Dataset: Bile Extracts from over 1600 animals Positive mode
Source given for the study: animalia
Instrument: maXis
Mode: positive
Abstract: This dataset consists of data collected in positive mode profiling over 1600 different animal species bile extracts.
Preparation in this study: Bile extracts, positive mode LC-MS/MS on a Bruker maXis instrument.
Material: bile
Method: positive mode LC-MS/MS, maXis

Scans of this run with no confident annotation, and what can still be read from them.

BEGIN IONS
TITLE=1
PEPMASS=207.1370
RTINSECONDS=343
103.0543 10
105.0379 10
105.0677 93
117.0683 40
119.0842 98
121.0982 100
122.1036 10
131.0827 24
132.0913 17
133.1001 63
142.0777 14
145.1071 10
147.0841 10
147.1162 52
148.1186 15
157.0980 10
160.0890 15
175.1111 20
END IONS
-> The ion is C13H19O2+.
Fragment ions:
- 103.0543 = C8H7+
- 117.0683 = C9H9+ (loss of C4H10O2)
- 119.0842 = C9H11+ (loss of C4H8O2)
- 133.1001 = C10H13+ (loss of C3H6O2)
- 147.1162 = C11H15+ (loss of C2H4O2)
- 175.1111 = C12H15O+ (loss of CH4O)

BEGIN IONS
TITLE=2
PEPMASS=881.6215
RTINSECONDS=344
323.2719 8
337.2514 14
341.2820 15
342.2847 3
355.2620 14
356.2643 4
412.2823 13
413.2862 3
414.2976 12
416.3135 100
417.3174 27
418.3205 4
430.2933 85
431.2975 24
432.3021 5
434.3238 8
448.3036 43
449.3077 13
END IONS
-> [M+H]+ of C52H84N2O9; best candidate, uncertain: CC(CCC(=O)NCC(=O)OC1CCC2(C)C(C1)CC(O)C1C2CCC2(C)C(C(C)CCC(=O)NCC(=O)O)CCC12)C1CCC2C3C(O)CC4CC(O)CCC4(C)C3CCC12C. A better scan would help confirm this.
Structure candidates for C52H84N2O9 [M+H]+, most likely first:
- CC(CCC(=O)NCC(=O)OC1CCC2(C)C(C1)CC(O)C1C2CCC2(C)C(C(C)CCC(=O)NCC(=O)O)CCC12)C1CCC2C3C(O)CC4CC(O)CCC4(C)C3CCC12C (0.56)
- CC(CCC(=O)NCC(=O)O)C1CCC2C3C(O)CC4CC(OC(=O)CNC(=O)CCC(C)C5CCC6C7CCC8CC(O)CCC8(C)C7CC(O)C56C)CCC4(C)C3CCC12C (0.07)
- something else (0.37)
Fragment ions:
- 323.2719 = C24H35+
- 337.2514 = C24H33O+
- 341.2820 = C24H37O+
- 355.2620 = C24H35O2+
- 412.2823 = C26H38NO3+
- 414.2976 = C26H40NO3+
- 416.3135 = C26H42NO3+
- 430.2933 = C26H40NO4+
- 434.3238 = C26H44NO4+
- 448.3036 = C26H42NO5+

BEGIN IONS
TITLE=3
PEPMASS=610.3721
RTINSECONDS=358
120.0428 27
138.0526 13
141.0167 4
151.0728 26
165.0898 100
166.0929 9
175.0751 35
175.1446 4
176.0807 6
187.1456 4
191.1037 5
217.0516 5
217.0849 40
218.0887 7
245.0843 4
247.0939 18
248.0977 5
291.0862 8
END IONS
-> C29H57NO10P+; most likely C29H56NO10P as [M+H]+. No structure assigned. Likely class: Glycerophospholipids. A better scan would help confirm this.
Fragment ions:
- 120.0428 = C7H6NO+
- 141.0167 = C6H5O4+
- 165.0898 = C10H13O2+
- 175.0751 = C11H11O2+
- 187.1456 = C14H19+
- 217.0849 = C13H13O3+
- 291.0862 = C15H15O6+

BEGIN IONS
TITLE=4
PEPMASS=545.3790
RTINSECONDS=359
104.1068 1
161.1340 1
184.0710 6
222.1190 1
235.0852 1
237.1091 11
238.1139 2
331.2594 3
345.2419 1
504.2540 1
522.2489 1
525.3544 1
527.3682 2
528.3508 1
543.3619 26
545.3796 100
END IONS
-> Formula candidates: C28H53N2O8+ (84% of fragment height). Top candidate: [M+H]+ of C28H52N2O8. Under C28H53N2O8+: fragment formulas: 527.3682 C28H51N2O7+, 331.2594 C17H35N2O4+. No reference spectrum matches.

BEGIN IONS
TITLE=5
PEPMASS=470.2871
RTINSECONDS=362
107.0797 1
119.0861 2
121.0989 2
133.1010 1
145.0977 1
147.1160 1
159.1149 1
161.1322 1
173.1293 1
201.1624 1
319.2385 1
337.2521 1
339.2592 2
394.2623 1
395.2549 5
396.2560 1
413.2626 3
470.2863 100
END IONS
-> Neutral losses: C2H5NO2 to 395.2549. By mass alone: 161.1322 C12H17+, 147.1160 C11H15+, 133.1010 C10H13+, 107.0797 C3H11N2O2+. No formula scored well. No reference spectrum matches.

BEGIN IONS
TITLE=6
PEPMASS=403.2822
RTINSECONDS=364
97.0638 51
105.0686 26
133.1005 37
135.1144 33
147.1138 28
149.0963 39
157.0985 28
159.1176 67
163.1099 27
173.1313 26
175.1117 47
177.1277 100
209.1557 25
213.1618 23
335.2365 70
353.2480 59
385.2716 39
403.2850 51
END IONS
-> Tentatively Methyl 3,6-dioxo-5beta-cholan-24-oate, COC(=O)CCC(C)C1CCC2C3CC(=O)C4CC(=O)CCC4(C)C3CCC12C or a related isomer (C25H38O4, [M+H]+). Likely class: Steroids and steroid derivatives.
Structure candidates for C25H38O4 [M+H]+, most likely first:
- Methyl 3,6-dioxo-5beta-cholan-24-oate, COC(=O)CCC(C)C1CCC2C3CC(=O)C4CC(=O)CCC4(C)C3CCC12C (0.23)
- COC(=O)CCC(C)C1CCC2C3C(O)CC4=CC(=O)CCC4(C)C3CCC12C (in silico) (0.07)
- COC(=O)CCC(C)C1CCC2C3C(=O)CC4C5OC5CCC4(C)C3CCC12C (0.06)
- COC(=O)CCC(C)C1CCC2C3C4OC4C4CC(=O)CCC4(C)C3CCC12C (0.03)
- something else (0.61)
Fragment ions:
- 97.0638 = C6H9O+
- 105.0686 = C8H9+
- 133.1005 = C10H13+
- 149.0963 = C10H13O+
- 163.1099 = C11H15O+
- 173.1313 = C13H17+
- 175.1117 = C12H15O+
- 177.1277 = C12H17O+
- 213.1618 = C16H21+
- 335.2365 = C24H31O+ (loss of CH8O3)
- 353.2480 = C24H33O2+ (loss of CH6O2)
- 385.2716 = C25H37O3+ (loss of H2O)
- 403.2850 = precursor

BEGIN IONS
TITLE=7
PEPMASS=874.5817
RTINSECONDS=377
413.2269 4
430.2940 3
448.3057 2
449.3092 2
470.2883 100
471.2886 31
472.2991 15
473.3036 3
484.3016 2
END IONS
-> Tentative composition C48H86NNaO9P+. Another ion of the same compound would help confirm this.

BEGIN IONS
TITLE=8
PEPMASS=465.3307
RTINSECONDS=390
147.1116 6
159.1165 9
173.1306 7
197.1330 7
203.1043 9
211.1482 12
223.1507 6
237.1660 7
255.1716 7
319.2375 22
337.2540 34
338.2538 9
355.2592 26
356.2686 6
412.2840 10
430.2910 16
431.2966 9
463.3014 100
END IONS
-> Neutral losses: H2O + NH3 to 430.2910. By mass alone: 159.1165 C12H15+. No formula scored well. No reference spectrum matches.

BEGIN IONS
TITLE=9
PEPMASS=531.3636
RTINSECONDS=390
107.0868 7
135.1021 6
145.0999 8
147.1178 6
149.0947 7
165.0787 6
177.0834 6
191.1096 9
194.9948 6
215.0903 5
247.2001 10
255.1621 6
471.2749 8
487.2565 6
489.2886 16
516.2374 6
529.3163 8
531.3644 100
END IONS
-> Tentative composition C29H53O8+. The selected precursor is its M+2 isotope peak.

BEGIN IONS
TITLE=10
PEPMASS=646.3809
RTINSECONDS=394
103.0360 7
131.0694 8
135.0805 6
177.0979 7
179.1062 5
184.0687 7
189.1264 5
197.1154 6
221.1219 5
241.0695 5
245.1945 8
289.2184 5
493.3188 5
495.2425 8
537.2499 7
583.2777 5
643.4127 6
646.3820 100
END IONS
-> Tentative composition C31H60NNaO9P+. The selected precursor is its M+2 isotope peak.

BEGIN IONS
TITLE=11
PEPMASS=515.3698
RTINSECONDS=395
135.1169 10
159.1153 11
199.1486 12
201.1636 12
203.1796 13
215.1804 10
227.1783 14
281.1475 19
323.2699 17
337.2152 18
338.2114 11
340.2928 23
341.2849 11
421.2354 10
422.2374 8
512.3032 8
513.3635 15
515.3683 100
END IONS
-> By mass alone: 135.1169 C10H15+. No formula scored well. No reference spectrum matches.

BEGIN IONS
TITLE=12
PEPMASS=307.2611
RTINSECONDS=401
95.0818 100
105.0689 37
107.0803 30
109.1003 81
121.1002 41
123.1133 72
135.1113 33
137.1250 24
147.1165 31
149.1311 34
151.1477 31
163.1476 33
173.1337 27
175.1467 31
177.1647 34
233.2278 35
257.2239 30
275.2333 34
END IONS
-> The ion is C20H35O2+.

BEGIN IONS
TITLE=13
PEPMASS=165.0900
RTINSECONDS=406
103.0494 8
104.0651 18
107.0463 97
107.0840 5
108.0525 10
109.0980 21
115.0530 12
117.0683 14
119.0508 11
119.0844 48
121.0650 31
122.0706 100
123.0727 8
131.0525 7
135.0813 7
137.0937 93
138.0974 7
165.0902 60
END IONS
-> Neutral losses: CO to 137.0937, CH2O2 to 119.0844. No formula scored well. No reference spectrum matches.

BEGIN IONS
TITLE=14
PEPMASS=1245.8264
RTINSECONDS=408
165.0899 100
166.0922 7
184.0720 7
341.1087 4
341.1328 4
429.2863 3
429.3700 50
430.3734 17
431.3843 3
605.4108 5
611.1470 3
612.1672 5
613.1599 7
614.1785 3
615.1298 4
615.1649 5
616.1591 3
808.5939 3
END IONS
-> Tentative composition C70H117O18+.
Fragment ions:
- 165.0899 = C10H13O2+
- 341.1087 = C12H21O11+
- 429.3700 = C29H49O2+

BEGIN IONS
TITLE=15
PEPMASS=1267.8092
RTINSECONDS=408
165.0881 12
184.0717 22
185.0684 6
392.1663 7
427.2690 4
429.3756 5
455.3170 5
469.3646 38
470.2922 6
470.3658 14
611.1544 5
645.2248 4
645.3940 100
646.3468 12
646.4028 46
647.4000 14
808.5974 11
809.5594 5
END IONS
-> The ion is C70H116NaO18+. Much of the strong signal is not assigned to this ion.

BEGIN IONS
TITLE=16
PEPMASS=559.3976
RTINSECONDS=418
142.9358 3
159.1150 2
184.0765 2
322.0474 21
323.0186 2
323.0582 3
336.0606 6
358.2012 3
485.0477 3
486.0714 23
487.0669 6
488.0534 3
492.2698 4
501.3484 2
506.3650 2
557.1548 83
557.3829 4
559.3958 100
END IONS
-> Tentative composition C34H55O6+. Another ion of the same compound would help confirm this.

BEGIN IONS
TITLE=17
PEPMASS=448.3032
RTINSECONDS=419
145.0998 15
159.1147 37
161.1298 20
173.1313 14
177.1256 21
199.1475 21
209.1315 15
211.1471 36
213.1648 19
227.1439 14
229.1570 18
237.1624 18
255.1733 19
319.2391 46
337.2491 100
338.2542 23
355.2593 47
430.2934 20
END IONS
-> Tentatively 7-oxo-glycolithocholate, CC(CCC(=O)NCC(=O)O)C1CCC2C3C(=O)CC4CC(O)CCC4(C)C3CCC12C or a related isomer (C26H41NO5, [M+H]+). Likely class: Steroids and steroid derivatives.
Structure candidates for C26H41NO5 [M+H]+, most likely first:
- 7-oxo-glycolithocholate, CC(CCC(=O)NCC(=O)O)C1CCC2C3C(=O)CC4CC(O)CCC4(C)C3CCC12C (0.40)
- something else (0.60)
Fragment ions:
- 145.0998 = C11H13+
- 159.1147 = C12H15+
- 173.1313 = C13H17+
- 177.1256 = C12H17O+
- 199.1475 = C15H19+
- 209.1315 = C16H17+
- 211.1471 = C16H19+
- 227.1439 = C16H19O+
- 229.1570 = C16H21O+
- 237.1624 = C18H21+
- 255.1733 = C18H23O+
- 319.2391 = C24H31+
- 337.2491 = C24H33O+
- 355.2593 = C24H35O2+ (loss of C2H7NO3)
- 430.2934 = C26H40NO4+ (loss of H2O)

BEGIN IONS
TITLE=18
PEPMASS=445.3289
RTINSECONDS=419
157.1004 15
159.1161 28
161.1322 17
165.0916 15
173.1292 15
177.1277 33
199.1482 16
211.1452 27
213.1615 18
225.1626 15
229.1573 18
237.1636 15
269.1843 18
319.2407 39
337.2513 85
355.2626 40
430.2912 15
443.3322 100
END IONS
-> Tentative composition C28H45O4+.
Fragment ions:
- 157.1004 = C12H13+
- 159.1161 = C12H15+
- 161.1322 = C12H17+
- 165.0916 = C10H13O2+
- 177.1277 = C12H17O+
- 199.1482 = C15H19+
- 211.1452 = C16H19+
- 213.1615 = C16H21+
- 225.1626 = C17H21+
- 229.1573 = C16H21O+
- 237.1636 = C18H21+
- 355.2626 = C24H35O2+ (loss of C4H10O2)

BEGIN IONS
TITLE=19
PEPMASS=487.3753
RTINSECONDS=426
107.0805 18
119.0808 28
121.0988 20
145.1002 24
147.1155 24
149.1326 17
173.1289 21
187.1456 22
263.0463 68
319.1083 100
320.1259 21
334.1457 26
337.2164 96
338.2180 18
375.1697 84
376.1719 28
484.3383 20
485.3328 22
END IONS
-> By mass alone: 149.1326 C11H17+. No formula scored well. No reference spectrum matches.

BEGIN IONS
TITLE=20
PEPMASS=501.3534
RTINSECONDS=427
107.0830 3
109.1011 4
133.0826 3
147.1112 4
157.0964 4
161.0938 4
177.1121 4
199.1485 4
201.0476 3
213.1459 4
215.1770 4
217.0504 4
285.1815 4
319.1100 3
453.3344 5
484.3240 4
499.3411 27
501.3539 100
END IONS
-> Neutral losses: NH3 to 484.3240. By mass alone: 147.1112 C6H15N2O2+, 109.1011 C8H13+. Formula candidates: C27H45N6O3+ (75% of fragment height). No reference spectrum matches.

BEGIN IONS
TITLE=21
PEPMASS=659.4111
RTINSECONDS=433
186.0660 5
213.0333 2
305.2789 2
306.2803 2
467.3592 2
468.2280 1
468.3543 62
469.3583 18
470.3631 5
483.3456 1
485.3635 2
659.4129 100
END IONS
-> Tentative composition C36H60NaO9+. Another ion of the same compound would help confirm this.
Fragment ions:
- 305.2789 = C19H38NaO+
- 659.4129 = precursor

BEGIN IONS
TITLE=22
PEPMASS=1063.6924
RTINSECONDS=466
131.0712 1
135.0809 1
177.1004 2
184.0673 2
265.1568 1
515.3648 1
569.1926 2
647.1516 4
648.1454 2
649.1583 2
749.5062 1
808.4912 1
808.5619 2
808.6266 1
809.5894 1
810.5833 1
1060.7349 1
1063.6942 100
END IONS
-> Tentative composition C54H99N2O18+. Another ion of the same compound would help confirm this.
Fragment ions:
- 131.0712 = C6H11O3+
- 135.0809 = C9H11O+
- 177.1004 = C10H13N2O+
- 265.1568 = C19H21O+
- 808.4912 = C36H74NO18+
- 808.6266 = C47H86NO9+
- 810.5833 = C42H84NO13+
- 1063.6942 = precursor

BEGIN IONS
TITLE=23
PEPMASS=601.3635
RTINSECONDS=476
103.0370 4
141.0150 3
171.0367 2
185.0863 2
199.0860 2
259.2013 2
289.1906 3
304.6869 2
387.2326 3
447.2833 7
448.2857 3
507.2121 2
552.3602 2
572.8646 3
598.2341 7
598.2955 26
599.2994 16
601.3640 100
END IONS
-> Tentative composition C33H54NaO8+. A better scan would help confirm this.

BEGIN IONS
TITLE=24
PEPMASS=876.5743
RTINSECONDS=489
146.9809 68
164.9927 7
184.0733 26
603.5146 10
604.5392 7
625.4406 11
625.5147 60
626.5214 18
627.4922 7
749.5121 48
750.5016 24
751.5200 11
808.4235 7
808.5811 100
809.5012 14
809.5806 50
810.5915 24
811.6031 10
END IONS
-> Tentative composition C47H84NNaO10P+. Another ion of the same compound would help confirm this.
Fragment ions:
- 146.9809 = C2H5NaO4P+

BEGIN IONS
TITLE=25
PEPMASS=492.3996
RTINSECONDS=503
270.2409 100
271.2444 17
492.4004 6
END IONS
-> Tentatively 2-[dodecanoyl(2-hydroxyethyl)amino]ethyl dodecanoate, CCCCCCCCCCCC(=O)OCCN(CCO)C(=O)CCCCCCCCCCC or a related isomer (C28H55NO4, [M+Na]+).
Structure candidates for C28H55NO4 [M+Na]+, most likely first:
- 2-[dodecanoyl(2-hydroxyethyl)amino]ethyl dodecanoate, CCCCCCCCCCCC(=O)OCCN(CCO)C(=O)CCCCCCCCCCC (0.54)
- something else (0.46)
Fragment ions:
- 270.2409 = C16H32NO2+
- 492.4004 = precursor
